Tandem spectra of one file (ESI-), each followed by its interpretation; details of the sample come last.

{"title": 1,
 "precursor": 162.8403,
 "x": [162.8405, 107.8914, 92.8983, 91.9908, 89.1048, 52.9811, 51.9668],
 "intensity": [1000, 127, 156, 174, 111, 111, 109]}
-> Reads as inorganic or metal-containing ion. Retention 529 s. Energy setting: 53.

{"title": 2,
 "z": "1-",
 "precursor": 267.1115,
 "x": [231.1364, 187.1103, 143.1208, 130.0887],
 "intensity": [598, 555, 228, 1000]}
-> Ion formula C10H20ClN2O4-; adduct and structure open. This ion alone may not settle the call. Retention 539 s. Energy setting: 53.

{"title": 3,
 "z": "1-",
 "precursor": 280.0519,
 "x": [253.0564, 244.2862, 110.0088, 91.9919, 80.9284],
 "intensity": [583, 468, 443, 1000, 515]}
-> Ion formula probably C8H13N3O6P-. What was isolated is the M+2 isotope of that ion. Retention 565 s. Energy setting: 53.

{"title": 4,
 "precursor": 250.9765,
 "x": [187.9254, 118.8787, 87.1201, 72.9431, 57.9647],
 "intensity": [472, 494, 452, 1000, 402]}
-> Reads as inorganic or metal-containing ion. Retention 568 s. Energy setting: 53.

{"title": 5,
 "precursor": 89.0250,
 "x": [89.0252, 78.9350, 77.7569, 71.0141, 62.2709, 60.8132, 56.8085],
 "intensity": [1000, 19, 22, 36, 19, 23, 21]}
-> Ion formula probably C3H5O3-. Retention 571 s. Energy setting: 53.

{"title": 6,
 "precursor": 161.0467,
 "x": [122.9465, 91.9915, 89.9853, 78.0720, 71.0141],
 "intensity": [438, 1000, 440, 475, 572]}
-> Ion formula probably C7H5N4O-. This ion alone may not settle the call. Much of the strong signal is not assigned to this ion. The spectrum may be mixed. Retention 632 s. Energy setting: 53.

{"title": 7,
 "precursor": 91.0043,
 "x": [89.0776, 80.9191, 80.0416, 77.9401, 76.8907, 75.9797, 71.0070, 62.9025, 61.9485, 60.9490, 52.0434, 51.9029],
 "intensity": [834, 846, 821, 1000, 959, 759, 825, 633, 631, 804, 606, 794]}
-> Reads as inorganic or metal-containing ion. Retention 666 s. Energy setting: 53.

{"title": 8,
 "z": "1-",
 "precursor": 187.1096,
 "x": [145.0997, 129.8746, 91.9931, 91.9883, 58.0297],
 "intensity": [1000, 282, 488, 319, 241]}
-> Mass differences fit C2H2O to 145.0997. By mass alone: 58.0297 C2H4NO-. Retention 686 s. Energy setting: 53.

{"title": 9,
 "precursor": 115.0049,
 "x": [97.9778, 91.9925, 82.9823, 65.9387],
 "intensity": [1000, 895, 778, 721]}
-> Reads as inorganic or metal-containing ion. Retention 753 s. Energy setting: 53.

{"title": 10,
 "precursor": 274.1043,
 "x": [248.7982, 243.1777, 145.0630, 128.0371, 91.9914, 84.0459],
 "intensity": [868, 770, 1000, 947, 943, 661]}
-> Ion formula probably C10H16N3O6-. Retention 769 s. Energy setting: 53.
Assigned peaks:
  84.0459 = C4H6NO- loss of C6H10N2O5
  145.0630 = C5H9N2O3- loss of C5H7NO3

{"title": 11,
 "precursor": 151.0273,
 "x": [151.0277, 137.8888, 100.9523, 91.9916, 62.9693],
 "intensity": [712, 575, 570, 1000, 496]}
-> Reads as inorganic or metal-containing ion. Retention 830 s. Energy setting: 53.

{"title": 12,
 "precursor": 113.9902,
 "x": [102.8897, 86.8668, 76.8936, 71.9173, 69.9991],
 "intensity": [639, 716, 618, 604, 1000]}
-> Reads as inorganic or metal-containing ion. Retention 1019 s. Energy setting: 53.

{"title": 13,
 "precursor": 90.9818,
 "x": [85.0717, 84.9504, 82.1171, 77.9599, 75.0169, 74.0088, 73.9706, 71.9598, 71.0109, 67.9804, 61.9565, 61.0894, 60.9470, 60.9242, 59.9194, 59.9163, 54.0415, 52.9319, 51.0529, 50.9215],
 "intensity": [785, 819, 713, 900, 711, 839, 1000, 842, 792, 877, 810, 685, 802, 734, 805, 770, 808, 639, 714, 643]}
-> Reads as inorganic or metal-containing ion. The spectrum may be mixed. Retention 1211 s. Energy setting: 53.

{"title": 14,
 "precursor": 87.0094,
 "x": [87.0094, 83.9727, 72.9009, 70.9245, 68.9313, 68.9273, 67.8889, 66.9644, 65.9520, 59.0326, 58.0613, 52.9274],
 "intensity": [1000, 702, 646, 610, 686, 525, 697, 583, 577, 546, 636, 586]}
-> Reads as inorganic or metal-containing ion. Retention 1224 s. Energy setting: 53.

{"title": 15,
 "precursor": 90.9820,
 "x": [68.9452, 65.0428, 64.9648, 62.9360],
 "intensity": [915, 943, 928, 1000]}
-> Reads as inorganic or metal-containing ion. The spectrum may be mixed. Retention 1263 s. Energy setting: 53.

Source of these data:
MS platform: Thermo Q Exactive Orbitrap
Run type: pooled QC
This injection: chromatography: HILIC; Merck SeQuant ZIC-HILIC (150 x 2.1 mm, 5 µm); material: Duodenum; sample source: Quality Control; treatment group: Quality Control
Title: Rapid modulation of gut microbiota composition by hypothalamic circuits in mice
